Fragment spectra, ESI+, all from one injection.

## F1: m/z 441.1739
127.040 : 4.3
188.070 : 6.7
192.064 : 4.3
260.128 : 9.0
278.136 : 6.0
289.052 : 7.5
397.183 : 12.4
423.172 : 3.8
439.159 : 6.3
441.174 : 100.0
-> Best ion formula, uncertain: C19H30NaO10+. This scan alone may not settle the call. tR 2.5 min.

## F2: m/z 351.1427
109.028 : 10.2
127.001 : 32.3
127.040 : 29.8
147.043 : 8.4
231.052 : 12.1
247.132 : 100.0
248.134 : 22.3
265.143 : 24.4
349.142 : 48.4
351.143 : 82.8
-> Best ion formula, uncertain: C16H24NaO7+. This scan alone may not settle the call. Confidence 0.84. tR 2.5 min.
Ranked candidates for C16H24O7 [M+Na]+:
  8% Rhododendrin, CC(CCc1ccc(O)cc1)OC1OC(CO)C(O)C(O)C1O
  4% Cc1cc(O)c(C(C)C)cc1OC1OC(CO)C(O)C(O)C1O
  88% none of these
Peak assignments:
  109.028 C6H5O2+
  127.001 C3H4NaO4+
  127.040 C6H7O3+
  147.043 C9H7O2+
  247.132 C13H20NaO3+
  265.143 C15H21O4+ (loss of CH3NaO3)
  351.143 precursor

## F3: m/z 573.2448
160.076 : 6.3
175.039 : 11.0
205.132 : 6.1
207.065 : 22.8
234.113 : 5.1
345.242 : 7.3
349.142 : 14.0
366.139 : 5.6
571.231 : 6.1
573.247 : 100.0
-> Best ion formula, uncertain: C29H37N2O10+. This scan alone may not settle the call. Confidence 0.73. tR 2.5 min.
Peak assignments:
  160.076 C10H10NO+
  175.039 C10H7O3+
  207.065 C11H11O4+
  234.113 C13H16NO3+
  345.242 C22H33O3+
  366.139 C14H24NO10+
  573.247 precursor

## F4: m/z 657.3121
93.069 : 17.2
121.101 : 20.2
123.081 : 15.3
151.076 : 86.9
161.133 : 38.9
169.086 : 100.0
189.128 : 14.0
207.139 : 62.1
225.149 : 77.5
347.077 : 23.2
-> Best ion formula, uncertain: C32H49O14+. Confidence 0.62. tR 2.6 min.
Peak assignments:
  93.069 C7H9+
  121.101 C9H13+
  123.081 C8H11O+
  151.076 C9H11O2+
  161.133 C12H17+
  169.086 C9H13O3+
  189.128 C13H17O+
  207.139 C13H19O2+
  225.149 C13H21O3+
  347.077 C17H15O8+

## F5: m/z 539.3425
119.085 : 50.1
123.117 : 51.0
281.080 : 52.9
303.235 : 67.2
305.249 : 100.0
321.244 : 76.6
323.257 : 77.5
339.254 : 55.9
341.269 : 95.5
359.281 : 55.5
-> Fragments with one fitting formula: 123.117 C9H15+, 119.085 C9H11+. No formula scored well. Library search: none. tR 2.6 min.

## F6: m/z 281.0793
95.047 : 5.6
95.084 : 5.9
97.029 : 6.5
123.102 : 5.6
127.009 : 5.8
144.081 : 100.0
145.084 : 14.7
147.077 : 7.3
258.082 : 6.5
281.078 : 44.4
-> Best ion formula, uncertain: C15H14NaO4+. This scan alone may not settle the call. tR 2.5 min.

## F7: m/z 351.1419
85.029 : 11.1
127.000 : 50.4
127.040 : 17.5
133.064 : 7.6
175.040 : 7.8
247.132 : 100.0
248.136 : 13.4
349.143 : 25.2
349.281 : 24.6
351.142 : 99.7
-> Best ion formula, uncertain: C16H24NaO7+. tR 2.4 min.

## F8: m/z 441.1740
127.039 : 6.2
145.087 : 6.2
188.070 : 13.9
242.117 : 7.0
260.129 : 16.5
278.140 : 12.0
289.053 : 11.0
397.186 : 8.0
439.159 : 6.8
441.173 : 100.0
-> Fragments with one fitting formula: 127.039 C6H7O3+. No formula scored well. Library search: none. tR 2.5 min.

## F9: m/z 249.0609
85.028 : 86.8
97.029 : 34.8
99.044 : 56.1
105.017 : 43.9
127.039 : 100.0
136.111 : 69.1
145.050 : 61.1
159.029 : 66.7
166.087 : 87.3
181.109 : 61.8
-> Best ion formula, uncertain: C9H13O8+. Confidence 0.77. tR 2.4 min.
Ranked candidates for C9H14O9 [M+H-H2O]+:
  38% O=C(O)CC(=O)OCC1OC(O)C(O)C(O)C1O
  62% none of these
Peak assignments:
  85.028 C4H5O2+
  97.029 C5H5O2+
  99.044 C5H7O2+
  127.039 C6H7O3+
  145.050 C6H9O4+
  159.029 C6H7O5+ (loss of C3H6O3)

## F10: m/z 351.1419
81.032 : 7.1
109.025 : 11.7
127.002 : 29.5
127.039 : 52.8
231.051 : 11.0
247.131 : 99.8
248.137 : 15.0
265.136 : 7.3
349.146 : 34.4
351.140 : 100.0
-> Fragments with one fitting formula: 127.039 C6H7O3+, 127.002 C5H3O4+. No formula scored well. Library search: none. tR 2.5 min.

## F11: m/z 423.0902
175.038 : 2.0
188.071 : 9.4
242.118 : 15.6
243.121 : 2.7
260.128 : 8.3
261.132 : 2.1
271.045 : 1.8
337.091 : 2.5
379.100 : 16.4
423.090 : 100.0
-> The ion is C17H20NaO11+. This scan alone may not settle the call. tR 2.4 min.

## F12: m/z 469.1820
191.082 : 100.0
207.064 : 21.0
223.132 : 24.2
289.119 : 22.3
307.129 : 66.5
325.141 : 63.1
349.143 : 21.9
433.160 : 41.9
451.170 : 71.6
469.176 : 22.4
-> Losses from the precursor: 2 H2O to 433.160, C6H10O5 to 307.129, C6H12O6 to 289.119. No formula scored well. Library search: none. tR 2.4 min.

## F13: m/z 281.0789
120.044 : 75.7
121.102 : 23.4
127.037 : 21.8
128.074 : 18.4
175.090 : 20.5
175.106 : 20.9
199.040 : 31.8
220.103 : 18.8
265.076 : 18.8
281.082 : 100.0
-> No formula scored well. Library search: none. tR 2.4 min.

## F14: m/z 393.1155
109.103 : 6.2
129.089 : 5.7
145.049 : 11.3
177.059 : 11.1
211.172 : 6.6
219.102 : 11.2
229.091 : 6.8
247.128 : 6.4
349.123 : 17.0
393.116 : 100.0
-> Best ion formula, uncertain: C17H22NaO9+. This scan alone may not settle the call. tR 2.6 min.

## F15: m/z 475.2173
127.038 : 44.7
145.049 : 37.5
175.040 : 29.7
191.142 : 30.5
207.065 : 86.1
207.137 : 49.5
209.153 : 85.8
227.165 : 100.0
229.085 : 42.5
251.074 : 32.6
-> C22H35O11+; most likely C22H34O11 as [M+H]+. No structure assigned. Confidence 0.79. tR 2.5 min.
Peak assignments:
  145.049 C6H9O4+
  175.040 C10H7O3+
  191.142 C13H19O+
  207.065 C11H11O4+
  209.153 C13H21O2+
  227.165 C13H23O3+
  229.085 C14H13O3+

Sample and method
Organism: Citrus sinensis
Instrument: maXis 4G
Preparation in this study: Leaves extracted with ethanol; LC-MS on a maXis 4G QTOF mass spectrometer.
Method: maXis 4G LC-MS
Extract: ethanol
Material: leaf
Data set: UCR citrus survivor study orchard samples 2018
